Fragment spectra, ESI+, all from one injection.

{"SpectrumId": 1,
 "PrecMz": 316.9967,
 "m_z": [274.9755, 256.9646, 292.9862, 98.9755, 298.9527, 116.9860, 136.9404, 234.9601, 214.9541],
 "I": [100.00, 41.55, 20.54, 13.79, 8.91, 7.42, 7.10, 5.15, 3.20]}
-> Likely inorganic or metal-containing ion. Estimated probability 0.80.

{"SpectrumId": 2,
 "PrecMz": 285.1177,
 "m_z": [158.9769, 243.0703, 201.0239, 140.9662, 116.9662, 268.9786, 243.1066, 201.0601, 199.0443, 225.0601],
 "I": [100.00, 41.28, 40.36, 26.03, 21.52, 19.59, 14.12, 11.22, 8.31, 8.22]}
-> Neutral losses: C2H2O to 243.1066, C3H6 to 243.0703.

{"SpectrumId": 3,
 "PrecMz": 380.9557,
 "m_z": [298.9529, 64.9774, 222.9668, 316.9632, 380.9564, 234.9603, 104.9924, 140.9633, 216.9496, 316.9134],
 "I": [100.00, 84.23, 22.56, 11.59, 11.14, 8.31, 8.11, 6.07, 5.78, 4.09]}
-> Likely inorganic or metal-containing ion. Estimated probability 0.80.

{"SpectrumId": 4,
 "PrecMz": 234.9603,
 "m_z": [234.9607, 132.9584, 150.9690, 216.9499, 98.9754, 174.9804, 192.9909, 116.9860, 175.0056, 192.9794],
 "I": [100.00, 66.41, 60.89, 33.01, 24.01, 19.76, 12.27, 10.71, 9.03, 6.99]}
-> Likely inorganic or metal-containing ion. Estimated probability 0.80.

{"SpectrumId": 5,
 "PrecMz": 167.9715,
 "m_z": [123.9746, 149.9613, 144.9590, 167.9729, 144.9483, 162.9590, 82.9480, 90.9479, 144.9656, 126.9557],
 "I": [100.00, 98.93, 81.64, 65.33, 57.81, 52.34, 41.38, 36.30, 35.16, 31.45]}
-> Likely inorganic or metal-containing ion. Estimated probability 0.65.

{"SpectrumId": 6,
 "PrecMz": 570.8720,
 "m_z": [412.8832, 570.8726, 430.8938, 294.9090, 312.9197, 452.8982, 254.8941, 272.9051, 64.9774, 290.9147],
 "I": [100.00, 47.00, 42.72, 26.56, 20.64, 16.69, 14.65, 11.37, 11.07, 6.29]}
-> Likely inorganic or metal-containing ion. Estimated probability 0.80.

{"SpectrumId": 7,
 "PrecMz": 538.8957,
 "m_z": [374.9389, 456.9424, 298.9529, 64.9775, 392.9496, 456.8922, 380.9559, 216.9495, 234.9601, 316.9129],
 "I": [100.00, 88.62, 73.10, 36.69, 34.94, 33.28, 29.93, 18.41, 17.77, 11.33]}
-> Likely inorganic or metal-containing ion. Estimated probability 0.65.

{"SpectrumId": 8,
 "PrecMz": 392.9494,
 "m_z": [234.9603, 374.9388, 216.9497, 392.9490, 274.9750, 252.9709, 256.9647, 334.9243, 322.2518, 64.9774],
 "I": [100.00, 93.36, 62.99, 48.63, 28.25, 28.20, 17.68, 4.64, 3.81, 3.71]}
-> Likely inorganic or metal-containing ion. Estimated probability 0.80.

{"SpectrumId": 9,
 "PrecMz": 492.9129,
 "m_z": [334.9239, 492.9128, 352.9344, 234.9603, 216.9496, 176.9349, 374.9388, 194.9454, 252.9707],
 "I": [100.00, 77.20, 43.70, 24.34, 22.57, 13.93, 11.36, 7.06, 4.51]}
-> Likely inorganic or metal-containing ion. Estimated probability 0.80.

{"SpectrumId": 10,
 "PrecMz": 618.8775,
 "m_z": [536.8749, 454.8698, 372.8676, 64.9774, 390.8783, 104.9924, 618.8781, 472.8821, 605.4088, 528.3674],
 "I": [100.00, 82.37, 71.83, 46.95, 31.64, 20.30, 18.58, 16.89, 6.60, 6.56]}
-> Likely inorganic or metal-containing ion. Estimated probability 0.80.

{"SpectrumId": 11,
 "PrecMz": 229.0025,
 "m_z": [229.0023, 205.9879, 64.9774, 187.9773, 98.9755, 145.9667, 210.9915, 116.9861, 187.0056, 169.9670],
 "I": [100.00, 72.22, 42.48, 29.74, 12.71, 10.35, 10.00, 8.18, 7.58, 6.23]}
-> Likely inorganic or metal-containing ion. Estimated probability 0.65.

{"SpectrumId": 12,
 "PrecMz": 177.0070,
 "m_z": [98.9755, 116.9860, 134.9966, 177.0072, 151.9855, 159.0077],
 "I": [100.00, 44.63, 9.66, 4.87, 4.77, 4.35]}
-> Probably not a sample metabolite as such: calcium adduct ion, CaC4H9O5+. Estimated probability 0.76.

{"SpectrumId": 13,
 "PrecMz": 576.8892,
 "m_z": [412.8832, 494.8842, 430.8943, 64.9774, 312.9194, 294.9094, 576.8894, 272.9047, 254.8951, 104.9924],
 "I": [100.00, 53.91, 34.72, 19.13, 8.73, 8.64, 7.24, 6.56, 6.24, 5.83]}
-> Likely inorganic or metal-containing ion. Estimated probability 0.65.

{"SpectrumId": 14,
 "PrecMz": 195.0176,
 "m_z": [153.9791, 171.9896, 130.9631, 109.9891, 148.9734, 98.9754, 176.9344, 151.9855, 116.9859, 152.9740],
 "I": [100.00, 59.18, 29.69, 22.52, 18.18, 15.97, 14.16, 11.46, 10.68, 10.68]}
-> Likely inorganic or metal-containing ion. Estimated probability 0.65.

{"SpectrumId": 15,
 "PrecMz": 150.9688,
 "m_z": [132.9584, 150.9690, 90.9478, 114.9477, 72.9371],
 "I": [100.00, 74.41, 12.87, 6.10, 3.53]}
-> Likely inorganic or metal-containing ion. Estimated probability 0.80.

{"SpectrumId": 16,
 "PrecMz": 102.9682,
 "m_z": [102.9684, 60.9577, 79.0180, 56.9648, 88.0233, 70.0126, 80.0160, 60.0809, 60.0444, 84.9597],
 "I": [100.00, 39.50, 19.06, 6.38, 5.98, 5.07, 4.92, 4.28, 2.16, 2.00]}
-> Neutral losses: C2H2O to 60.9577.

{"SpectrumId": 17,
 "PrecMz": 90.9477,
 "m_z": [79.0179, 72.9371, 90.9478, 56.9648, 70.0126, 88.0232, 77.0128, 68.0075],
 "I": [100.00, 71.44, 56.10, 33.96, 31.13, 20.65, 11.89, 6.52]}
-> Neutral losses: H2O to 72.9371.

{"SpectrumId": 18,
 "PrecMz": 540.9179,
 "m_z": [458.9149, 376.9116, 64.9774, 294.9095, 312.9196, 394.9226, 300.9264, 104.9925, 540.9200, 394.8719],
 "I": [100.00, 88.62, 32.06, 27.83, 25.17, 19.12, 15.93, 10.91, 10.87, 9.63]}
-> Likely inorganic or metal-containing ion. Estimated probability 0.65.

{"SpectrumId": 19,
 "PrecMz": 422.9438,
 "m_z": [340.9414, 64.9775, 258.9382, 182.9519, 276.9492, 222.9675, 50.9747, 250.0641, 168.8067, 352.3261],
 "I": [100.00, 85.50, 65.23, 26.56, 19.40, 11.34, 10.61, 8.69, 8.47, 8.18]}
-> Likely inorganic or metal-containing ion. Estimated probability 0.65.

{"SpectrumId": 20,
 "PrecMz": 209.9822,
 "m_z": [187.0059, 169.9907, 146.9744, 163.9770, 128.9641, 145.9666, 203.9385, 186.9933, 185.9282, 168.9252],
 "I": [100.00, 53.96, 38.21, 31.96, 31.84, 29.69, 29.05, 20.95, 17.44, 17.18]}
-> Likely inorganic or metal-containing ion. Estimated probability 0.65.

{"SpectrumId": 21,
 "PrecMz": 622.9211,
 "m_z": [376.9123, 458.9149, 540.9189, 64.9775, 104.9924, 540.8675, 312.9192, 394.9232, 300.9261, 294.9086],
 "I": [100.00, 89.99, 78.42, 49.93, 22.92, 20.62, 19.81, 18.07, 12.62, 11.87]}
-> Likely inorganic or metal-containing ion. Estimated probability 0.65.

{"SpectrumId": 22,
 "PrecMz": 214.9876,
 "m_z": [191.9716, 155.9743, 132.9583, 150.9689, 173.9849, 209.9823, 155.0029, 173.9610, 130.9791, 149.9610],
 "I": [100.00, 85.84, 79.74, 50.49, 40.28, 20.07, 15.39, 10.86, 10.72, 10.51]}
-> Likely inorganic or metal-containing ion. Estimated probability 0.80.

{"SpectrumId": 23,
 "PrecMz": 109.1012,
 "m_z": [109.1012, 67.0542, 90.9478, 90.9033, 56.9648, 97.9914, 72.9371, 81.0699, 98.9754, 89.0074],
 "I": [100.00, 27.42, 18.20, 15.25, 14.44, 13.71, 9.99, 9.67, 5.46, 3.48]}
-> Tentative composition C8H13+.

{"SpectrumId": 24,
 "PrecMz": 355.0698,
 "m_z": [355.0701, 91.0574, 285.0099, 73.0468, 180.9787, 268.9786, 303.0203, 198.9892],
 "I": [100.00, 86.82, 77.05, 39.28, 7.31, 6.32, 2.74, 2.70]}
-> Likely siloxane background ion. Estimated probability 0.95.

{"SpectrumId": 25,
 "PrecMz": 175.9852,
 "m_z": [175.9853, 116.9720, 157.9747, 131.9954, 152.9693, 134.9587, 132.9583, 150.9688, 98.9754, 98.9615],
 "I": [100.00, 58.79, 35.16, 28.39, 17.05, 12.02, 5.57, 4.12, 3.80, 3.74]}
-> Likely inorganic or metal-containing ion. Estimated probability 0.80.

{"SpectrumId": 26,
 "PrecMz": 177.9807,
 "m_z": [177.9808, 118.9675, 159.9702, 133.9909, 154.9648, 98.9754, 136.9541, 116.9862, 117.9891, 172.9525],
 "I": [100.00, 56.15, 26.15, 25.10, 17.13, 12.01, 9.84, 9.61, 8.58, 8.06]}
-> Likely inorganic or metal-containing ion. Estimated probability 0.80.

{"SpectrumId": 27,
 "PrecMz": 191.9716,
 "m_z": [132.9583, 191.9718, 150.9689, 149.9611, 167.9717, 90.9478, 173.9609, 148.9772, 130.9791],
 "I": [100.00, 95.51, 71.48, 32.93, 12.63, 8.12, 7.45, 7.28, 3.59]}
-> Likely inorganic or metal-containing ion. Estimated probability 0.80.

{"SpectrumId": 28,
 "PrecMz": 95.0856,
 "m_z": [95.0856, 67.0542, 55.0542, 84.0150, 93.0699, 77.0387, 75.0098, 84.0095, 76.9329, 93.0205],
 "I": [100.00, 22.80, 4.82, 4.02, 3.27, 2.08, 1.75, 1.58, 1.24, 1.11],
 "ann": ["C7H11+ (precursor)", "C5H7+ (loss of C2H4)", "C4H7+ (loss of C3H4)", "", "", "", "", "", "", ""]}
-> Tentative composition C7H11+. The call may need more than this one scan. Estimated probability 0.74.

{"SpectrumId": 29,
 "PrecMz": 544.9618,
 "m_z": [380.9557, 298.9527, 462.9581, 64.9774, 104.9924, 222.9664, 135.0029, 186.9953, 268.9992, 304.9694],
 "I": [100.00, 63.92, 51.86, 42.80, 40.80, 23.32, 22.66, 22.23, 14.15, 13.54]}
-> Likely inorganic or metal-containing ion. Estimated probability 0.80.

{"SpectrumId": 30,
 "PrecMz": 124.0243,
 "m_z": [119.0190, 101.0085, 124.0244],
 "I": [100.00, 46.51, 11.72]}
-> Probably not a sample metabolite as such: magnesium adduct ion, MgC4H6NO2+. Estimated probability 0.91.

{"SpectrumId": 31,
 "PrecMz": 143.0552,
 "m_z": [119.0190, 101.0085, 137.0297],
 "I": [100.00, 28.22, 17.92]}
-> Probably not a sample metabolite as such: magnesium adduct ion, MgC5H11O3+. Estimated probability 0.75.

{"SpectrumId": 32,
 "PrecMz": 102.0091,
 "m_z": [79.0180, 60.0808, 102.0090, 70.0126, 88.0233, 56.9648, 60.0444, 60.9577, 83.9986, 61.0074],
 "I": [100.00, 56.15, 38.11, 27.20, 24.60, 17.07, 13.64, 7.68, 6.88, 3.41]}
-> Small ions: 79.0180 C5H3O+.

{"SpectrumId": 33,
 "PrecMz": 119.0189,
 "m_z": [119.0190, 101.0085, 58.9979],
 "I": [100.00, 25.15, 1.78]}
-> Probably not a sample metabolite as such: magnesium adduct ion, MgC2H7O4+. Estimated probability 0.62.

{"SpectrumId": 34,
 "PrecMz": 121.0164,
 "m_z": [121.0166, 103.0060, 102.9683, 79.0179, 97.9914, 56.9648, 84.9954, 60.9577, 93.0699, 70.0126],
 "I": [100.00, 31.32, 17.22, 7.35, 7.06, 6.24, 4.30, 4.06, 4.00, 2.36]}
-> Neutral losses: H2O to 103.0060, 2 H2O to 84.9954. Small ions: 79.0179 C5H3O+.
